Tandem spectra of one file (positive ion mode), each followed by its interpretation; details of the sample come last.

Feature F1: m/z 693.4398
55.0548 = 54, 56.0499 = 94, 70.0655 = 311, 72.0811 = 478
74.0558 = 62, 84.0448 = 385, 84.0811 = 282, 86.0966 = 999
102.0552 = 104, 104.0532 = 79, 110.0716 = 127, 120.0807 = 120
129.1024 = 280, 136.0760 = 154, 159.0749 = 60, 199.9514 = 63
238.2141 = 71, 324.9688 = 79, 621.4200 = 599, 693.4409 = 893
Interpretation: Small ions: 136.0760 C8H10NO+, 129.1024 C6H13N2O+, 120.0807 C8H10N+, 110.0716 C5H8N3+, 102.0552 C4H8NO2+, 86.0966 C5H12N+, 84.0811 C5H10N+, 84.0448 C4H6NO+, 72.0811 C4H10N+, 70.0655 C4H8N+, 56.0499 C3H6N+, 55.0548 C4H7+. tR 5.5 min.

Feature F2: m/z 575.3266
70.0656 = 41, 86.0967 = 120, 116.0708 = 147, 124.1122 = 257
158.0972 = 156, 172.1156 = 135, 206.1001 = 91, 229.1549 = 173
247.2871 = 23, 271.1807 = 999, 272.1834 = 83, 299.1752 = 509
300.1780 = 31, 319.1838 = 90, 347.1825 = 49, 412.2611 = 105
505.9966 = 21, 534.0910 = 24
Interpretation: Formula candidates: C30H47N4O5S+ 0.09. Small ions: 158.0972 C11H12N+, 124.1122 C8H14N+, 116.0708 C5H10NO2+, 86.0967 C5H12N+. tR 5.5 min.

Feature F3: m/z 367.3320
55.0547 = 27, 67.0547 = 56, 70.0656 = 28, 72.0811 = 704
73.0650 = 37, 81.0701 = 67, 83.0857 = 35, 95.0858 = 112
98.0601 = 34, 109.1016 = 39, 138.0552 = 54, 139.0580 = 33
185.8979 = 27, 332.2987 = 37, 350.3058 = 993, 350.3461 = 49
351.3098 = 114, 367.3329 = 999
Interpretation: A weak lead: FA 18:2;O amide of putrescine, C22H42N2O2, [M+H]+. tR 5.5 min.
Peak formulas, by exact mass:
- 67.0547 = C5H7+
- 72.0811 = C4H10N+
- 81.0701 = C6H9+
- 95.0858 = C7H11+
- 138.0552 = C7H8NO2+
- 350.3058 = C22H40NO2+ (NH3 lost)
- 367.3329 = C22H43N2O2+ (precursor)

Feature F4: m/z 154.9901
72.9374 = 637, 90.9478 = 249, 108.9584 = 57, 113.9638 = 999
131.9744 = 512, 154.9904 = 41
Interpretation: Reads as inorganic or metal-containing ion. tR 5.6 min.

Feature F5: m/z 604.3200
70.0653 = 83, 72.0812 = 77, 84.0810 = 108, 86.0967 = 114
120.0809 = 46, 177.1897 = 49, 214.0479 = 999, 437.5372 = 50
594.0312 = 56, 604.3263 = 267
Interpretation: Small ions: 86.0967 C5H12N+, 84.0810 C5H10N+, 72.0812 C4H10N+, 70.0653 C4H8N+. tR 5.6 min.

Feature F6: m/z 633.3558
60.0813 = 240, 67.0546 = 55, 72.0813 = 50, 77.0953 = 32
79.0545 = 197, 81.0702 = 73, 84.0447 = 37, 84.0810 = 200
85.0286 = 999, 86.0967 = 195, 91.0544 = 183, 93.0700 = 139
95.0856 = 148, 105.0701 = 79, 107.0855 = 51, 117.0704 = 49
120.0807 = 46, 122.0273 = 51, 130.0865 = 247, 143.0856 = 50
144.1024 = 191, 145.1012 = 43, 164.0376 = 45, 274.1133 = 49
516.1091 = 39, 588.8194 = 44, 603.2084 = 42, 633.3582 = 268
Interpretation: Formula candidates: C34H53N2O7S+ 0.18. Small ions: 144.1024 C7H14NO2+, 143.0856 C11H11+, 130.0865 C6H12NO2+, 107.0855 C8H11+, 105.0701 C8H9+, 95.0856 C7H11+, 93.0700 C7H9+, 91.0544 C7H7+, 86.0967 C5H12N+, 85.0286 C4H5O2+, 84.0810 C5H10N+, 81.0702 C6H9+, 79.0545 C6H7+, 72.0813 C4H10N+, 67.0546 C5H7+, 60.0813 C3H10N+. tR 5.6 min.

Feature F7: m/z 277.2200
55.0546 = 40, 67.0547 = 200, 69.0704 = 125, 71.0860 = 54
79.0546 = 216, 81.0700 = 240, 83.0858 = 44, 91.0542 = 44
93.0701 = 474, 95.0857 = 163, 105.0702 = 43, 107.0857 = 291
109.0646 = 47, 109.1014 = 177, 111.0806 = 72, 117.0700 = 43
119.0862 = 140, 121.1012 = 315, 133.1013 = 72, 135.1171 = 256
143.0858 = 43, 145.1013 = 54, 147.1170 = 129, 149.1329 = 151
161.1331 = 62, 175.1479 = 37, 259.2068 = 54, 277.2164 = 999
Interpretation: Formula candidates: C15H33O2S+ 0.23. Small ions: 71.0860 C5H11+, 69.0704 C5H9+, 67.0547 C5H7+, 55.0546 C4H7+. tR 5.6 min.

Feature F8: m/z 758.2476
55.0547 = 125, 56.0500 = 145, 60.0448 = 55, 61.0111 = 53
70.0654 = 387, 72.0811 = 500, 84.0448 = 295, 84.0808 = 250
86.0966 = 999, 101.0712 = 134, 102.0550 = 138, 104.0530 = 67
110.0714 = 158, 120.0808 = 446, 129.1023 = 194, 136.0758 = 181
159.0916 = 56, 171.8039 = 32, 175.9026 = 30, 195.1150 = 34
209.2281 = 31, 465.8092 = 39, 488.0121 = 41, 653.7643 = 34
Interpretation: Small ions: 159.0916 C10H11N2+, 136.0758 C8H10NO+, 129.1023 C6H13N2O+, 120.0808 C8H10N+, 110.0714 C5H8N3+, 102.0550 C4H8NO2+, 101.0712 C4H9N2O+, 86.0966 C5H12N+, 84.0808 C5H10N+, 84.0448 C4H6NO+, 72.0811 C4H10N+, 70.0654 C4H8N+, 60.0448 C2H6NO+, 56.0500 C3H6N+, 55.0547 C4H7+. tR 5.6 min.

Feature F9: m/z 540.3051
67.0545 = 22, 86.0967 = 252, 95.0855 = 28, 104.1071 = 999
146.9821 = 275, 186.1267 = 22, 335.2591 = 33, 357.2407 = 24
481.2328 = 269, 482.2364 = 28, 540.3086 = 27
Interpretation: Ion C26H48NNaO7P+, likely [M+Na]+ of C26H48NO7P; structure open. Class: Glycerophospholipids. tR 5.7 min.
Peak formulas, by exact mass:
- 86.0967 = C5H12N+
- 104.1071 = C5H14NO+
- 146.9821 = C2H5NaO4P+
- 481.2328 = C23H39NaO7P+ (C3H9N lost)
- 540.3086 = C26H48NNaO7P+ (precursor)

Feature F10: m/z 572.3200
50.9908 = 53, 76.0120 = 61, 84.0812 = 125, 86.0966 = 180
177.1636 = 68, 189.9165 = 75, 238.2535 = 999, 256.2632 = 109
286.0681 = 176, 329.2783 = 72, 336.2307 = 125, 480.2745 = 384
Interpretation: Small ions: 86.0966 C5H12N+, 84.0812 C5H10N+. tR 5.7 min.

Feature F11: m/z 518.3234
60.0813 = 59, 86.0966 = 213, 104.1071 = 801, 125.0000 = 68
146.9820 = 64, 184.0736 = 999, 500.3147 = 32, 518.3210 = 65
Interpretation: Ion C26H49NO7P+, likely [M+H]+ of C26H48NO7P; structure open. Class: Glycerophospholipids. tR 5.7 min.
Peak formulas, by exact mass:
- 60.0813 = C3H10N+
- 86.0966 = C5H12N+
- 104.1071 = C5H14NO+
- 125.0000 = C2H6O4P+
- 184.0736 = C5H15NO4P+
- 518.3210 = C26H49NO7P+ (precursor)

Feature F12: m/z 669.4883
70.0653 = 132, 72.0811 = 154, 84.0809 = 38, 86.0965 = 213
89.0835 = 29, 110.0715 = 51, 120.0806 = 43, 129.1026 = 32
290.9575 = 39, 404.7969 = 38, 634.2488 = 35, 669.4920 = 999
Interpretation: Formula candidates: C34H65N6O7+ 0.09. Small ions: 129.1026 C6H13N2O+, 120.0806 C8H10N+, 110.0715 C5H8N3+, 86.0965 C5H12N+, 84.0809 C5H10N+, 72.0811 C4H10N+, 70.0653 C4H8N+. tR 5.7 min.

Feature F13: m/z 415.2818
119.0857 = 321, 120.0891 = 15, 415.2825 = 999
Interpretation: Ion C24H40NaO4+, likely [M+Na]+ of C24H40O4; structure open. tR 5.7 min.
Structure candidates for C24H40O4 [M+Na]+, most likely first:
- Deoxycholic acid, CC(CCC(=O)O)C1CCC2C3CCC4CC(O)CCC4(C)C3CC(O)C12C 0.10
- CCCCC(C)CC(O)C=CC1C(O)CC2C=C(CCCCC(=O)OC)CC21 0.05
- Hyodeoxycholic acid, CC(CCC(=O)O)C1CCC2C3CC(O)C4CC(O)CCC4(C)C3CCC12C 0.05
- ChenoDeoxyCholic acid, CC(CCC(=O)O)C1CCC2C3C(O)CC4CC(O)CCC4(C)C3CCC12C 0.03
- COC(=O)CC(C)C1CCC2C3C(O)CC4CC(O)CCC4(C)C3CCC12C 0.03
- other 0.74
Peak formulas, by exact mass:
- 119.0857 = C9H11+
- 415.2825 = C24H40NaO4+ (precursor)

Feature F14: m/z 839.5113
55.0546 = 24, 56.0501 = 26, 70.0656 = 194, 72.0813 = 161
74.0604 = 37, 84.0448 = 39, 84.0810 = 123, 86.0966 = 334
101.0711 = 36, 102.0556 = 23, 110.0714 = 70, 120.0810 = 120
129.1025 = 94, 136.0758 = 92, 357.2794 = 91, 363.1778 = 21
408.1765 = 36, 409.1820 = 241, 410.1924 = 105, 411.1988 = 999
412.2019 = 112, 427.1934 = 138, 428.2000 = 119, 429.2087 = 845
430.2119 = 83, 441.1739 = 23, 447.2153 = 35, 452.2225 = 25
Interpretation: Small ions: 136.0758 C8H10NO+, 129.1025 C6H13N2O+, 120.0810 C8H10N+, 110.0714 C5H8N3+, 86.0966 C5H12N+, 84.0810 C5H10N+, 72.0813 C4H10N+, 70.0656 C4H8N+. tR 5.7 min.

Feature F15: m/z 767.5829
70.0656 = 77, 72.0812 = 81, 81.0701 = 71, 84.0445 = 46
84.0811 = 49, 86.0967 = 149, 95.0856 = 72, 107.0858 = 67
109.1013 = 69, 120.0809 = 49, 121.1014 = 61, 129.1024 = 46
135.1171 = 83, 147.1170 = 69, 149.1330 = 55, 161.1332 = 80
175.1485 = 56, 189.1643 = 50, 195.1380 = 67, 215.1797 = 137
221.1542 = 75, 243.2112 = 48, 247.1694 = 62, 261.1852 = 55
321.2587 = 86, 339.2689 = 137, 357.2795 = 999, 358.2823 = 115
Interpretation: Small ions: 161.1332 C12H17+, 149.1330 C11H17+, 147.1170 C11H15+, 135.1171 C10H15+, 121.1014 C9H13+, 109.1013 C8H13+, 107.0858 C8H11+, 95.0856 C7H11+, 86.0967 C5H12N+, 81.0701 C6H9+, 72.0812 C4H10N+, 70.0656 C4H8N+. tR 5.7 min.

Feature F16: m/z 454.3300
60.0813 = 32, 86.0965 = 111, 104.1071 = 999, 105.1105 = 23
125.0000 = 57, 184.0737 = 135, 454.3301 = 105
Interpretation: Likely the lipid LPC O-14:0 (C22H48NO6P, [M+H]+). tR 5.7 min.
Peak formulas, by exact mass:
- 86.0965 = C5H12N+
- 104.1071 = C5H14NO+
- 125.0000 = C2H6O4P+
- 184.0737 = C5H15NO4P+
- 454.3301 = C22H49NO6P+ (precursor)

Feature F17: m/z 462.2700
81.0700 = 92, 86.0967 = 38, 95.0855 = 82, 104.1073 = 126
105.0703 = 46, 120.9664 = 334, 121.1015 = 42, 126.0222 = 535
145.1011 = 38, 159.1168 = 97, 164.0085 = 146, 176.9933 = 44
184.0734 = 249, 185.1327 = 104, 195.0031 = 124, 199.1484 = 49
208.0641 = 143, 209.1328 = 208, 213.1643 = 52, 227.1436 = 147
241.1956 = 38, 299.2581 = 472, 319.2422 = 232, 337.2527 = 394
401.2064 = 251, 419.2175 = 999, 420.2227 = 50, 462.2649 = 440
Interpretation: Small ions: 159.1168 C12H15+, 104.1073 C5H14NO+, 95.0855 C7H11+, 81.0700 C6H9+. tR 5.7 min.

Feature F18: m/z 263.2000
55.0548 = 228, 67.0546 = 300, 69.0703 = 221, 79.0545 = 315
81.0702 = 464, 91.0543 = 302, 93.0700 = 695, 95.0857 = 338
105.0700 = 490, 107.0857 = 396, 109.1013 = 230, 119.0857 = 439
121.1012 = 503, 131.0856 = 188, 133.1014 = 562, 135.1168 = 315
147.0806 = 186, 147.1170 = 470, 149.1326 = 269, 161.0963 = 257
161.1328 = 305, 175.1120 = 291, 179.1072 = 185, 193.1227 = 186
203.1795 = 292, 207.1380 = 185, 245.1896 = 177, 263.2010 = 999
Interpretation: A weak lead: FA 17:3;O, C17H28O3, [M+H-H2O]+. tR 5.7 min.
Peak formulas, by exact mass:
- 55.0548 = C4H7+
- 67.0546 = C5H7+
- 69.0703 = C5H9+
- 79.0545 = C6H7+
- 81.0702 = C6H9+
- 91.0543 = C7H7+
- 93.0700 = C7H9+
- 95.0857 = C7H11+
- 105.0700 = C8H9+
- 107.0857 = C8H11+
- 109.1013 = C8H13+
- 119.0857 = C9H11+
- 121.1012 = C9H13+
- 131.0856 = C10H11+
- 133.1014 = C10H13+
- 135.1168 = C10H15+
- 147.0806 = C10H11O+
- 147.1170 = C11H15+
- 149.1326 = C11H17+
- 161.0963 = C11H13O+
- 161.1328 = C12H17+
- 175.1120 = C12H15O+ (C5H12O lost)
- 179.1072 = C11H15O2+ (C6H12 lost)
- 193.1227 = C12H17O2+ (C5H10 lost)
- 203.1795 = C15H23+ (C2H4O2 lost)
- 207.1380 = C13H19O2+ (C4H8 lost)
- 245.1896 = C17H25O+ (H2O lost)
- 263.2010 = C17H27O2+ (precursor)

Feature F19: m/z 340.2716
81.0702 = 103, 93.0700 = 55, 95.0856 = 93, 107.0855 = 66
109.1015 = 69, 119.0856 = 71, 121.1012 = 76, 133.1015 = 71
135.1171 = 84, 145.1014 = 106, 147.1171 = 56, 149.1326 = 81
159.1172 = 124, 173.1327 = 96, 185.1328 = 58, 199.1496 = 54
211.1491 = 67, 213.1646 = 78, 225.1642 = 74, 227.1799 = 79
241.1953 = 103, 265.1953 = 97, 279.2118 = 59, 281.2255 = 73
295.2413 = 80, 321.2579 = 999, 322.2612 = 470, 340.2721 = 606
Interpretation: Small ions: 173.1327 C13H17+, 159.1172 C12H15+, 149.1326 C11H17+, 147.1171 C11H15+, 145.1014 C11H13+, 135.1171 C10H15+, 133.1015 C10H13+, 121.1012 C9H13+, 119.0856 C9H11+, 109.1015 C8H13+, 107.0855 C8H11+, 95.0856 C7H11+, 93.0700 C7H9+, 81.0702 C6H9+. tR 5.8 min.

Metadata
Organism or sample type: Mus musculus
Mass spectrometer: Q Exactive
Sample: material: caecum; extract: methanol-water (1:1); method: reverse phase C18, positive ESI, Q Exactive
Study: ABX 3D Mouse Plates 1-16
Keywords: 3DMouse
